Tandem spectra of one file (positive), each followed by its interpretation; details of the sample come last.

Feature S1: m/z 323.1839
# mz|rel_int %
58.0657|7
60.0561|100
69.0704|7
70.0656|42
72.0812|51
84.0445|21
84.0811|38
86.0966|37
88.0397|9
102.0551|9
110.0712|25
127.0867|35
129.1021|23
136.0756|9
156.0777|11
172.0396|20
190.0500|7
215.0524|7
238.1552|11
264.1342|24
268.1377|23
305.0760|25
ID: Small ions: 102.0551 C4H8NO2+, 88.0397 C3H6NO2+, 86.0966 C5H12N+, 84.0811 C5H10N+, 84.0445 C4H6NO+, 72.0812 C4H10N+, 70.0656 C4H8N+, 69.0704 C5H9+, 58.0657 C3H8N+. Eluted at 0.9 min.

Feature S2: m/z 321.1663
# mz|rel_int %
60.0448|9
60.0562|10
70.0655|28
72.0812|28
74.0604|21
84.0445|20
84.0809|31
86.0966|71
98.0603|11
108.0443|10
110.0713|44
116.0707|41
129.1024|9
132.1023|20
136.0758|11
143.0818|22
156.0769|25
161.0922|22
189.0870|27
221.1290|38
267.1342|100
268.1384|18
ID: Likely formula C13H24N2O7 ([M+H]+, ion C13H25N2O7+). A better scan would help confirm this. Confidence 0.87. Eluted at 0.9 min.
Assigned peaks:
267.1342: C13H19N2O4+ (loss of 3 H2O)
221.1290: C12H17N2O2+
189.0870: C7H13N2O4+
161.0922: C6H13N2O3+
143.0818: C6H11N2O2+
136.0758: C8H10NO+
132.1023: C6H14NO2+
129.1024: C6H13N2O+
116.0707: C5H10NO2+
108.0443: C6H6NO+
98.0603: C5H8NO+
86.0966: C5H12N+
84.0809: C5H10N+
84.0445: C4H6NO+
74.0604: C3H8NO+
72.0812: C4H10N+
70.0655: C4H8N+
60.0448: C2H6NO+

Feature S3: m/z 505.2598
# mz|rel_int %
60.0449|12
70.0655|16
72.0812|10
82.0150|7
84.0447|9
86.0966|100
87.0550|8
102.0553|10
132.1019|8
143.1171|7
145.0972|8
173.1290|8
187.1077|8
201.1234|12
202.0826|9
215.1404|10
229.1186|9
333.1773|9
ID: Small ions: 102.0553 C4H8NO2+, 87.0550 C3H7N2O+, 86.0966 C5H12N+, 84.0447 C4H6NO+, 72.0812 C4H10N+, 70.0655 C4H8N+, 60.0449 C2H6NO+. Eluted at 1.0 min.

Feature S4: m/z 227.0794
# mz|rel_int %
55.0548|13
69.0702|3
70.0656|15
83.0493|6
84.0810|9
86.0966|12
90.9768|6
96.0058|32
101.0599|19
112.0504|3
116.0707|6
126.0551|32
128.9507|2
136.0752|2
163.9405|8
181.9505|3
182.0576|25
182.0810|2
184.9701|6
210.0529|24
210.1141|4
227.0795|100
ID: [M+Na]+ of C11H12N2O2, probably Tryptophan, NC(Cc1c[nH]c2ccccc12)C(=O)O. Confidence 0.79. Eluted at 1.0 min.
Assigned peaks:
227.0795: C11H12N2NaO2+ (precursor)
210.0529: C11H9NNaO2+ (loss of NH3)
182.0576: C10H9NNaO+ (loss of CH3NO)
136.0752: C8H10NO+ (loss of C3H2NNaO)
126.0551: C6H8NO2+
116.0707: C5H10NO2+
101.0599: C5H9O2+
96.0058: C2H3NNaO2+
84.0810: C5H10N+
83.0493: C5H7O+
70.0656: C4H8N+
69.0702: C5H9+
55.0548: C4H7+
Ranked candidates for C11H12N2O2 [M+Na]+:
79% Tryptophan, NC(Cc1c[nH]c2ccccc12)C(=O)O
4% Isotryptophan, NC(Cc1cc2ccccc2[nH]1)C(=O)O
17% none of these

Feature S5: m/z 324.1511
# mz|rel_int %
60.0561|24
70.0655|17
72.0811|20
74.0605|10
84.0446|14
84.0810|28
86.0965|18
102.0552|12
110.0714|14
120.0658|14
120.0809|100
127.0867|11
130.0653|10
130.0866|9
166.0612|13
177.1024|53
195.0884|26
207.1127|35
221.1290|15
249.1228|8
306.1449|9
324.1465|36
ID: Small ions: 130.0653 C9H8N+, 120.0809 C8H10N+, 120.0658 C4H10NO3+, 102.0552 C4H8NO2+, 86.0965 C5H12N+, 84.0810 C5H10N+, 84.0446 C4H6NO+, 74.0605 C3H8NO+, 72.0811 C4H10N+, 70.0655 C4H8N+. Eluted at 1.1 min.

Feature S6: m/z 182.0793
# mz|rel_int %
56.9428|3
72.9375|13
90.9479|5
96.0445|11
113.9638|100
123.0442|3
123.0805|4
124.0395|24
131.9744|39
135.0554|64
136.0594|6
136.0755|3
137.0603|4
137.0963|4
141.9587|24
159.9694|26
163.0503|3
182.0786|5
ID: Ion formula C7H13NNaO3+; adduct and structure open. Another ion of the same compound would help confirm this. Some main peaks are unassigned, so the spectrum may be mixed. Eluted at 1.1 min.

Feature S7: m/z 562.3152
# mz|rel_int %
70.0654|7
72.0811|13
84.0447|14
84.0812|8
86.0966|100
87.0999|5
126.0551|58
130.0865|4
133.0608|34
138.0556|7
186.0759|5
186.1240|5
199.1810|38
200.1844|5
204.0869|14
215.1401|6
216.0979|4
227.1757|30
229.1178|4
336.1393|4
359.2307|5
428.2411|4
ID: Small ions: 138.0556 C7H8NO2+, 86.0966 C5H12N+, 84.0812 C5H10N+, 84.0447 C4H6NO+, 72.0811 C4H10N+, 70.0654 C4H8N+. Eluted at 1.3 min.

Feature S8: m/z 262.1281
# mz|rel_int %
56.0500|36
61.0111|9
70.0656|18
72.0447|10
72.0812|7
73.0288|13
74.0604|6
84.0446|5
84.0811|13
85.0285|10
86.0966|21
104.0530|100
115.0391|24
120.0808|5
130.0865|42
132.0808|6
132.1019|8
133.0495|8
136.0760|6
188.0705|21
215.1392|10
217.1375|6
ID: Likely formula C11H19NO6 ([M+H]+, ion C11H20NO6+). A better scan would help confirm this. Confidence 0.75. Eluted at 1.5 min.
Assigned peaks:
136.0760: C8H10NO+
133.0495: C5H9O4+
132.1019: C6H14NO2+
132.0808: C9H10N+
130.0865: C6H12NO2+
120.0808: C8H10N+
115.0391: C5H7O3+
86.0966: C5H12N+
85.0285: C4H5O2+
84.0811: C5H10N+
84.0446: C4H6NO+
74.0604: C3H8NO+
73.0288: C3H5O2+
72.0812: C4H10N+
72.0447: C3H6NO+
70.0656: C4H8N+
56.0500: C3H6N+

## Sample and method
Organism: Mus musculus
Acquired on: Q Exactive
Preparation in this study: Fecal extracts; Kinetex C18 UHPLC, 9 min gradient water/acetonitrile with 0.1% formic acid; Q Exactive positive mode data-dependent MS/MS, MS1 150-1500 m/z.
Method: C18 UHPLC, Q Exactive, positive mode
Material: feces
Strain: C57BL/6N
Data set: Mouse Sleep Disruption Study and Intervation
